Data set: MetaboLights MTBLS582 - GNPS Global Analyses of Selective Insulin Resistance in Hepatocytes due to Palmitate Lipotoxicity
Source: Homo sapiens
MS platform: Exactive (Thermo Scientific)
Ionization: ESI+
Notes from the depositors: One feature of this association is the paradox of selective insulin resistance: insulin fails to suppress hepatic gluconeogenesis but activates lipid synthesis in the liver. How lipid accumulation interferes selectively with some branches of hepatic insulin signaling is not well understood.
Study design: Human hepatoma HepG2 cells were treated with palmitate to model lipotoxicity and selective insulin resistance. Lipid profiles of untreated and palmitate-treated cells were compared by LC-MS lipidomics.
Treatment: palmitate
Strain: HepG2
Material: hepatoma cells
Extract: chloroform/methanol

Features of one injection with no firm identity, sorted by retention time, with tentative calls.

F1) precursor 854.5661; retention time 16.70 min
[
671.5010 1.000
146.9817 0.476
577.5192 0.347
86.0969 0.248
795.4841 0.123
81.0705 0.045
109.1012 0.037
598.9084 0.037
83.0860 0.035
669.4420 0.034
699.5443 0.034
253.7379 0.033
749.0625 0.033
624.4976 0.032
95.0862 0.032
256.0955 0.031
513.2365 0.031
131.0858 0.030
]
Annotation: Ion C48H82NNaO8P+, likely [M+Na]+ of C48H82NO8P; structure open.

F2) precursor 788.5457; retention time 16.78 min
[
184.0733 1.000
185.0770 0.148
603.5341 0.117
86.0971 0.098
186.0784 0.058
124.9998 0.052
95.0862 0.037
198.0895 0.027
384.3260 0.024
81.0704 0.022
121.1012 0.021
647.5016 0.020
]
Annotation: Peaks explained: 184.0733 C5H15NO4P+, 124.9998 C2H6O4P+, 86.0971 C5H12N+. Likely the lipid PS 36:2 (C42H78NO10P, [M+H]+).

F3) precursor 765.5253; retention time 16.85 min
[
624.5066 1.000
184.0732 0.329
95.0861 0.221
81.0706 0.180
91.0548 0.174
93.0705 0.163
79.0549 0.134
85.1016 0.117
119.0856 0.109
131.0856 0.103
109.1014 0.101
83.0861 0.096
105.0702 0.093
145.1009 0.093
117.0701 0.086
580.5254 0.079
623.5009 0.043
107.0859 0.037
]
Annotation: Ion formula probably C43H75NO8P+. The selected precursor is its M+1 isotope peak.

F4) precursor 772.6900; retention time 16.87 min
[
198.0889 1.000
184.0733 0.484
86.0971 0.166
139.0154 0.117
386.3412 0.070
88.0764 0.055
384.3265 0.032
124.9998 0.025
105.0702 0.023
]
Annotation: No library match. No confident formula. Fragments with one fitting formula: 88.0764 C4H10NO+, 86.0971 C5H12N+.

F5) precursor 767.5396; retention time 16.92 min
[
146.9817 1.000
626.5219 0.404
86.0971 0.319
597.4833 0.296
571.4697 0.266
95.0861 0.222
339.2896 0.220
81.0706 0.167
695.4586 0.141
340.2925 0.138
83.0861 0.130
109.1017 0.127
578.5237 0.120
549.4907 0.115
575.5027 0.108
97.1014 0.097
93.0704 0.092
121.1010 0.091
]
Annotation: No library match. No confident formula. Neutral losses: C2H8NO4P to 626.5219. Fragments with one fitting formula: 109.1017 C8H13+, 95.0861 C7H11+, 86.0971 C5H12N+, 83.0861 C6H11+, 81.0706 C6H9+.

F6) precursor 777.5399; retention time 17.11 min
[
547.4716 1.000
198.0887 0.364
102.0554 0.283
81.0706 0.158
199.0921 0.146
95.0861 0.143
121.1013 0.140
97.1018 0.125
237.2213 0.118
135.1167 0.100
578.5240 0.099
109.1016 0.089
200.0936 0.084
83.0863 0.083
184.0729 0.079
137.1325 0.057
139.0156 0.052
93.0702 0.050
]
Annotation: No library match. No confident formula. Fragments with one fitting formula: 121.1013 C9H13+, 102.0554 C4H8NO2+, 97.1018 C7H13+, 95.0861 C7H11+, 81.0706 C6H9+.

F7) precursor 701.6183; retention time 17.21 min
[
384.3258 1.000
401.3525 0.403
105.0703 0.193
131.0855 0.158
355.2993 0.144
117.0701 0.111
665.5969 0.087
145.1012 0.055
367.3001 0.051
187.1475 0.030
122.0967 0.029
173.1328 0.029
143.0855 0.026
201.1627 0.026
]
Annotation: Ion formula probably C44H81N2O4+.
Possible structures for C44H80N2O4 [M+H]+ (probability): CCCCCCC(O)CCCCCCCCCCC(=O)NCc1cccc(CNC(=O)CCCCCCCCCCC(O)CCCCCC)c1: 42%; not listed: 58%

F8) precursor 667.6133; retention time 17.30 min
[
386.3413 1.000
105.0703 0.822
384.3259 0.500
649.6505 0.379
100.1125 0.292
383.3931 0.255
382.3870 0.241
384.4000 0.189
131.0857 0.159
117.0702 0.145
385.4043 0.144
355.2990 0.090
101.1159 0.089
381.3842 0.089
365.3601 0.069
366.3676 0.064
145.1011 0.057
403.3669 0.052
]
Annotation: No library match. No confident formula. Fragments with one fitting formula: 131.0857 C10H11+, 117.0702 C9H9+, 105.0703 C8H9+, 100.1125 C6H14N+.

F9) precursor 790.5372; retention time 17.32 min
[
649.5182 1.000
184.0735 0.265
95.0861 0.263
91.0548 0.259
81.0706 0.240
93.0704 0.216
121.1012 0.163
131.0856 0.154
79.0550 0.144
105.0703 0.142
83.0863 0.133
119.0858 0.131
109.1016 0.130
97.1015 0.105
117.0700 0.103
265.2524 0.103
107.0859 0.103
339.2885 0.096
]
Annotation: Ion formula C45H77NO8P+; adduct and structure open.

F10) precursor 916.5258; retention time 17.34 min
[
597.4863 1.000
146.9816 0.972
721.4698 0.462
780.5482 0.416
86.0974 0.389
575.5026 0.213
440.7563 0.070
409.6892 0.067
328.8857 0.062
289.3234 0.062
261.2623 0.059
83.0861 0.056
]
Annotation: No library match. No confident formula. Fragments with one fitting formula: 86.0974 C5H12N+, 83.0861 C6H11+. Possible markers: 86.0974 (leucine or isoleucine immonium).

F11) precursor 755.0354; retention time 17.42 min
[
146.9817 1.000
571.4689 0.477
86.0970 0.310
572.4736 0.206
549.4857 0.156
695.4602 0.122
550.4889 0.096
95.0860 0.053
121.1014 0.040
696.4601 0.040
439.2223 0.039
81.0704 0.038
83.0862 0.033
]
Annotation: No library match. No confident formula. Fragments with one fitting formula: 95.0860 C7H11+, 86.0970 C5H12N+. Possible markers: 86.0970 (leucine or isoleucine immonium).

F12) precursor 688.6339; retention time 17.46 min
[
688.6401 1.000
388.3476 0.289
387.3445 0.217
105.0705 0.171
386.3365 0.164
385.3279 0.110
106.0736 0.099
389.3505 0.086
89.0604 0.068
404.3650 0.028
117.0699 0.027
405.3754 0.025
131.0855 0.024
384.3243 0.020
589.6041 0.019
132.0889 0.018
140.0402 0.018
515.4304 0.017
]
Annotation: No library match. No confident formula. Fragments with one fitting formula: 117.0699 C9H9+, 105.0705 C8H9+, 89.0604 C4H9O2+. Possible markers: 89.0604 (polyethylene glycol unit).

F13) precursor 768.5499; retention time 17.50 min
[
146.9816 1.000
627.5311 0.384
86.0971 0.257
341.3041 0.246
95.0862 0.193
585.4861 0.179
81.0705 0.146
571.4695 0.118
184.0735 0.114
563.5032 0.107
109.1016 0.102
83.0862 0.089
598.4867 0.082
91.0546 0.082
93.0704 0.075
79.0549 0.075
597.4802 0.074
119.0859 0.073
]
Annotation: Fragments: 146.9816 C2H5NaO4P+, 86.0971 C5H12N+. Ion formula probably C41H80NNaO8P+.

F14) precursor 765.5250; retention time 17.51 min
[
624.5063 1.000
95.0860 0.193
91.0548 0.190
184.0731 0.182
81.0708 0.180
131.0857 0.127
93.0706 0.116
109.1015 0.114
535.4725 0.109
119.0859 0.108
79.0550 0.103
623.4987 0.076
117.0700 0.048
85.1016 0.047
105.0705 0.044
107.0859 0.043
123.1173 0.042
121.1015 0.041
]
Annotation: Ion formula probably C43H75NO8P+. The selected precursor is its M+1 isotope peak.

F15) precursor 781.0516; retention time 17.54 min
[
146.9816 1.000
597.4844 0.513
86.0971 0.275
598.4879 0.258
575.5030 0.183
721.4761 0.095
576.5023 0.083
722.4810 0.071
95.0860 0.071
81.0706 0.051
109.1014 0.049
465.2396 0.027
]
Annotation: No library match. No confident formula. Fragments with one fitting formula: 95.0860 C7H11+, 86.0971 C5H12N+, 81.0706 C6H9+.
